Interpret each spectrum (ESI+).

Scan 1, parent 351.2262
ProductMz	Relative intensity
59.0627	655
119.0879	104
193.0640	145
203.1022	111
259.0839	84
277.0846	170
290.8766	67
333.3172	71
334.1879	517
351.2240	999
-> Unassigned. RT 1.1 min.

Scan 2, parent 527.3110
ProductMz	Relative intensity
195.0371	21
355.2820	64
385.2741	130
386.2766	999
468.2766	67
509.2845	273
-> The ion is C28H48O7P+. This ion alone may not settle the call. RT 1.3 min.

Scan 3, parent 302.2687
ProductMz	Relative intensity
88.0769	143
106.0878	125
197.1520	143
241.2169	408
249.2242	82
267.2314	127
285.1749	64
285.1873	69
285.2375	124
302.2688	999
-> The ion is C17H36NO3+. RT 1.1 min.

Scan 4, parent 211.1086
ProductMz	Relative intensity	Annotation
79.0623	147
80.9730	112	H2O3P+
90.9137	40
98.9845	999	H4O4P+
99.1072	83
108.9209	303
132.9661	48
151.0265	204
155.0472	258	C4H12O4P+ (loss of C4H8)
211.1051	241
-> Ion formula probably C8H20O4P+. The call may need more than this one scan. RT 1.1 min.
Structure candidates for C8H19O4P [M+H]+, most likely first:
- 0.34 Di-n-butyl phosphate, CCCCOP(=O)(O)OCCCC
- 0.07 bis(2-methylpropyl) hydrogen phosphate, CC(C)COP(=O)(O)OCC(C)C
- 0.59 other

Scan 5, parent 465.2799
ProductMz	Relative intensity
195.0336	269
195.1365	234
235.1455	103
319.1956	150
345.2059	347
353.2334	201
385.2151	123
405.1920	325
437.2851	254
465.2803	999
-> Losses from the precursor: CO to 437.2851. RT 2.0 min.

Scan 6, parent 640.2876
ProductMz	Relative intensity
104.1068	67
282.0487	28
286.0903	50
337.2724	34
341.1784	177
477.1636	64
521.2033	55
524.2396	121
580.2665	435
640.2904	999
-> Losses from the precursor: C2H4O2 to 580.2665. Small ions: 104.1068 C5H14NO+. Commonly read as 104.1068 (choline), though other structures fit. RT 1.1 min.

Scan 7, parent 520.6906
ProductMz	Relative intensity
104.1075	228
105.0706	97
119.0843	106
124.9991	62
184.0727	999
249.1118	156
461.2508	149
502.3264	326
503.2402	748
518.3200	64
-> Small ions: 105.0706 C8H9+, 104.1075 C5H14NO+. Commonly read as 104.1075 (choline), though other structures fit. RT 1.8 min.

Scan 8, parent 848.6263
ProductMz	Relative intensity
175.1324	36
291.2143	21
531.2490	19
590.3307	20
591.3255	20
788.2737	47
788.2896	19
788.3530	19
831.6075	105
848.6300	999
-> Not annotated. RT 1.2 min.

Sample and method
Source: Mus musculus
Method: positive ion mode
Health: diabetic
Material: Plasma
Genotype: db/db diabetic
Dataset: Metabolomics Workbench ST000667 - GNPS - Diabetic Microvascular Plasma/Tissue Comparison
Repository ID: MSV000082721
